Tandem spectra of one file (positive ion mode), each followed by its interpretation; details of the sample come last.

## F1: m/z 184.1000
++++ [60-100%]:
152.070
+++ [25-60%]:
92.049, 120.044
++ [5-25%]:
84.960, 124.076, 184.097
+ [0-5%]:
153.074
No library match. No formula scored well. Elutes at 2.9 min.

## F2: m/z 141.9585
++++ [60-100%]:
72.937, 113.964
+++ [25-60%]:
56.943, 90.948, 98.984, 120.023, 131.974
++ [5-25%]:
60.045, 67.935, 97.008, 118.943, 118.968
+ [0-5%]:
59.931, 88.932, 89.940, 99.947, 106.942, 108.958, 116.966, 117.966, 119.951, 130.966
Likely inorganic or metal-containing ion. Estimated probability 0.80. Elutes at 2.4 min.

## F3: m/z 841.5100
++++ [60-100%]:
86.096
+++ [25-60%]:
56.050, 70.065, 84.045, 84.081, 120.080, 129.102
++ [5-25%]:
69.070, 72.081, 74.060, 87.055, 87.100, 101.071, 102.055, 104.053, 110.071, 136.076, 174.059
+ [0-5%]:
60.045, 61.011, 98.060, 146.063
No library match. No formula scored well. Low-mass fragments fit 136.076 C8H10NO+, 129.102 C6H13N2O+, 120.080 C8H10N+, 110.071 C5H8N3+, 102.055 C4H8NO2+, 101.071 C4H9N2O+, 87.055 C3H7N2O+, 86.096 C5H12N+, 84.081 C5H10N+, 84.045 C4H6NO+, 74.060 C3H8NO+, 72.081 C4H10N+, 70.065 C4H8N+, 69.070 C5H9+, 56.050 C3H6N+. Elutes at 4.2 min.

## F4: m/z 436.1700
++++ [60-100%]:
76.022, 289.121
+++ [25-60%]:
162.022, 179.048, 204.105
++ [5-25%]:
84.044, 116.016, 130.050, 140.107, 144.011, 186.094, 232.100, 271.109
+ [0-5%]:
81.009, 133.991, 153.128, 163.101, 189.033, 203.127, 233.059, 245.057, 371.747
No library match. No formula scored well. Low-mass fragments fit 140.107 C8H14NO+, 130.050 C5H8NO3+, 84.044 C4H6NO+. Elutes at 2.9 min.

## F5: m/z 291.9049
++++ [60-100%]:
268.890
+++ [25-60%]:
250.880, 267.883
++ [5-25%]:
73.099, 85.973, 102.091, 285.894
Likely inorganic or metal-containing ion. Estimated probability 0.80. Elutes at 2.5 min.

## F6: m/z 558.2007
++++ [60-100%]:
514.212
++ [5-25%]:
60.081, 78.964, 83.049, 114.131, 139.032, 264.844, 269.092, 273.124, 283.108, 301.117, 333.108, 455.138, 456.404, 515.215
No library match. No formula scored well. Precursor loses CO2 to 514.212. Low-mass fragments fit 60.081 C3H10N+. Elutes at 2.9 min.

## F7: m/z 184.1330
++++ [60-100%]:
184.133 [C10H18NO2+ precursor]
++ [5-25%]:
83.049 [C5H7O+], 84.960, 156.138 [C9H18NO+ loss of CO]
+ [0-5%]:
55.005, 72.081 [C4H10N+], 83.949, 100.076 [C5H10NO+ loss of C5H8O], 107.925, 156.102 [C8H14NO2+ loss of C2H4]
Composition C10H18NO2+; not identified further. Estimated probability 0.99. Elutes at 3.3 min.

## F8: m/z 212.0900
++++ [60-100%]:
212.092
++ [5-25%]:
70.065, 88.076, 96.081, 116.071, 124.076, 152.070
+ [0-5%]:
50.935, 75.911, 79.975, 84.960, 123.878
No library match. No formula scored well. Low-mass fragments fit 152.070 C8H10NO2+, 124.076 C7H10NO+, 116.071 C5H10NO2+, 96.081 C6H10N+, 88.076 C4H10NO+, 70.065 C4H8N+. Elutes at 2.2 min.

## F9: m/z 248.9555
++++ [60-100%]:
98.984 [H4O4P+]
++ [5-25%]:
84.960, 122.984 [C2H4O4P+], 140.995 [C2H6O5P+], 192.910, 248.955 [C3H7O9P2+ precursor]
+ [0-5%]:
170.929, 174.900, 185.096, 189.090, 220.905
Ion formula probably C3H7O9P2+. Estimated probability 0.69. Elutes at 2.6 min.
Chance of each structure: 1,3-Bisphosphoglyceric acid, O=C(OP(=O)(O)O)C(O)COP(=O)(O)O as [M+H-H2O]+ 0.08; 2,3-Bisphosphoglyceric acid, O=C(O)C(COP(=O)(O)O)OP(=O)(O)O as [M+H-H2O]+ 0.07; 2-[hydroxy(phosphonooxy)phosphoryl]oxyprop-2-enoic acid, C=C(OP(=O)(O)OP(=O)(O)O)C(=O)O as [M+H]+ 0.06; C=C(OP(=O)(O)O)C(=O)OP(=O)(O)O as [M+H]+ (in silico) 0.03; phosphono 3-hydroxy-2-phosphonooxypropanoate, O=C(OP(=O)(O)O)C(CO)OP(=O)(O)O as [M+H-H2O]+ 0.03; none of these 0.73

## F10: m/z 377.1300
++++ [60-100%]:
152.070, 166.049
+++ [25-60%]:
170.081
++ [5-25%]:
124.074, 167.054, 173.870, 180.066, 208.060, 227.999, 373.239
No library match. Candidate ion formulas, none certain: C19H19F2N2O4+ (score 0.39, explains 77%); C13H21N4O9+ (score 0.08, explains 76%). Low-mass fragments fit 170.081 C8H12NO3+, 152.070 C8H10NO2+. Elutes at 2.8 min.

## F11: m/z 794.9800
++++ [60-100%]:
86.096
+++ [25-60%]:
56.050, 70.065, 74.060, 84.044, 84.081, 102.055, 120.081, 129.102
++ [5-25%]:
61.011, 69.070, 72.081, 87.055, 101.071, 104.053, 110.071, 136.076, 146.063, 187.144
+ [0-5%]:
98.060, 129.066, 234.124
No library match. No formula scored well. Low-mass fragments fit 136.076 C8H10NO+, 129.102 C6H13N2O+, 120.081 C8H10N+, 102.055 C4H8NO2+, 101.071 C4H9N2O+, 87.055 C3H7N2O+, 86.096 C5H12N+, 84.081 C5H10N+, 84.044 C4H6NO+, 74.060 C3H8NO+, 72.081 C4H10N+, 70.065 C4H8N+, 69.070 C5H9+, 56.050 C3H6N+. Elutes at 4.2 min.

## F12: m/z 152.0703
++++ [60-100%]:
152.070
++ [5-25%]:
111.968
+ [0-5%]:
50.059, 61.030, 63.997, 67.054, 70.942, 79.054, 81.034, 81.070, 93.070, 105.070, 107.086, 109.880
Composition C8H10NO2+; not identified further. Elutes at 2.5 min.

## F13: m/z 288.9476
++++ [60-100%]:
162.977 [C2H5NaO5P+], 208.982 [C3H7NaO7P+ loss of HPO3], 288.948 [C3H8NaO10P2+ precursor]
+++ [25-60%]:
120.966, 190.971 [C3H5NaO6P+ loss of H3PO4]
++ [5-25%]:
80.009, 90.977, 128.084
+ [0-5%]:
66.045, 149.932
[M+Na]+ of C3H8O10P2; best candidate, uncertain: 2,3-Bisphosphoglyceric acid, O=C(O)C(COP(=O)(O)O)OP(=O)(O)O. Estimated probability 0.59. Elutes at 2.5 min.
Chance of each structure for C3H8O10P2 [M+Na]+: 2,3-Bisphosphoglyceric acid, O=C(O)C(COP(=O)(O)O)OP(=O)(O)O 0.59; 1,3-Bisphosphoglyceric acid, O=C(OP(=O)(O)O)C(O)COP(=O)(O)O 0.24; O=C(O)C(O)COP(=O)(O)OP(=O)(O)O 0.04; phosphono 3-hydroxy-2-phosphonooxypropanoate, O=C(OP(=O)(O)O)C(CO)OP(=O)(O)O 0.04; none of these 0.09

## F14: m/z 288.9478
++++ [60-100%]:
162.976 [C2H5NaO5P+], 208.982 [C3H7NaO7P+ loss of HPO3], 288.948 [C3H8NaO10P2+ precursor]
+++ [25-60%]:
120.966, 190.971 [C3H5NaO6P+ loss of H3PO4]
+ [0-5%]:
57.087, 90.977, 94.884, 144.931, 148.062, 199.945, 270.937 [C3H6NaO9P2+ loss of H2O]
[M+Na]+ of C3H8O10P2; best candidate, uncertain: 2,3-Bisphosphoglyceric acid, O=C(O)C(COP(=O)(O)O)OP(=O)(O)O. Estimated probability 0.60. Elutes at 2.0 min.
Chance of each structure for C3H8O10P2 [M+Na]+: 2,3-Bisphosphoglyceric acid, O=C(O)C(COP(=O)(O)O)OP(=O)(O)O 0.60; 1,3-Bisphosphoglyceric acid, O=C(OP(=O)(O)O)C(O)COP(=O)(O)O 0.24; O=C(O)C(O)COP(=O)(O)OP(=O)(O)O 0.04; phosphono 3-hydroxy-2-phosphonooxypropanoate, O=C(OP(=O)(O)O)C(CO)OP(=O)(O)O 0.04; none of these 0.08

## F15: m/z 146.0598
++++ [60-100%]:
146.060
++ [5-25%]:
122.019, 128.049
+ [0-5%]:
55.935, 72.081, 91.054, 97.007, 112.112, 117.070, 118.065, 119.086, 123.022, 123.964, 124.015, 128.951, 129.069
Composition C9H8NO+; not identified further. Elutes at 2.4 min.

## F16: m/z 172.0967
++++ [60-100%]:
72.045 [C3H6NO+], 89.071, 126.091 [C7H12NO+ loss of CH2O2], 130.086 [C6H12NO2+ loss of C2H2O], 148.977
+++ [25-60%]:
83.086 [C6H11+ loss of C2H3NO3], 84.081 [C5H10N+ loss of C3H4O3], 108.081 [C7H10N+ loss of CH2O2 + H2O], 130.966, 172.097 [C8H14NO3+ precursor]
++ [5-25%]:
73.048, 89.940, 97.065 [C6H9O+ loss of C2H5NO2], 107.950, 114.055 [C5H8NO2+ loss of C3H6O], 122.019, 125.962, 149.940, 150.014
+ [0-5%]:
56.935
Ion C8H14NO3+, likely [M+H]+ of C8H13NO3; structure open. Estimated probability 0.83. Elutes at 2.2 min.

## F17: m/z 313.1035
++++ [60-100%]:
253.072 [C13H9N4O2+ loss of CH4N2O], 296.077 [C14H10N5O3+ loss of NH3]
+++ [25-60%]:
210.066 [C12H8N3O+]
++ [5-25%]:
254.073, 297.081, 313.103 [C14H13N6O3+ precursor]
+ [0-5%]:
266.909
Ion formula probably C14H13N6O3+. Estimated probability 0.70. Elutes at 2.0 min.

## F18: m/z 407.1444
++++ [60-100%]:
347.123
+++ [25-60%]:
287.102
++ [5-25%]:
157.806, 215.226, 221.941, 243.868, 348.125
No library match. Candidate ion formulas, none certain: C19H23N2O8+ (score 0.38, explains 52%). Precursor loses C2H4O2 to 347.123. Elutes at 3.0 min.

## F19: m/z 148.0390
++++ [60-100%]:
148.039 [C8H6NO2+ precursor]
+++ [25-60%]:
120.044 [C7H6NO+ loss of CO]
++ [5-25%]:
91.054, 92.049 [C6H6N+ loss of C2O2], 124.015, 130.028
+ [0-5%]:
53.039, 55.018, 65.039 [C5H5+ loss of C3HNO2], 81.070, 88.952, 93.070, 97.008, 105.045, 105.070, 105.114, 107.950, 119.085, 121.028 [C7H5O2+ loss of HCN], 125.960, 131.086
Ion C8H6NO2+, likely [M+H]+ of C8H5NO2; structure open. Estimated probability 0.78. Elutes at 3.6 min.
Chance of each structure for C8H5NO2 [M+H]+: Isatin, O=C1C(O)=Nc2ccccc21 0.22; Phthalimide, O=C1N=C(O)c2ccccc21 0.04; none of these 0.74

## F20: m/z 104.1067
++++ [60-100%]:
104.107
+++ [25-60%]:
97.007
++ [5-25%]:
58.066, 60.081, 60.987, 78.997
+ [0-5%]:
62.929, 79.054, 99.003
Composition C5H14NO+; not identified further. Elutes at 3.7 min.

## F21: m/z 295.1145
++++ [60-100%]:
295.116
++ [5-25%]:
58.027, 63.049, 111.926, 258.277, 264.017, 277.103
Ion formula probably C13H20NaO6+. This ion alone may not settle the call. Elutes at 3.2 min.

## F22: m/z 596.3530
++++ [60-100%]:
104.107 [C5H14NO+], 184.073 [C5H15NO4P+]
++ [5-25%]:
86.096 [C5H12N+]
+ [0-5%]:
108.067, 128.952, 248.009, 325.857, 359.851, 371.924
Likely the lipid PC 20:1;O2 (C28H54NO10P, [M+H]+). Estimated probability 0.80. Elutes at 4.1 min.

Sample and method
Organism or sample type: Mus musculus
Mass spectrometer: Q Exactive
Preparation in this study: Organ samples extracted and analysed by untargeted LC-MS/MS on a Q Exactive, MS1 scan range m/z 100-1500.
Sex: female
Title: ABX 3D Mouse Plates 22-28
Keywords: 3DMouse
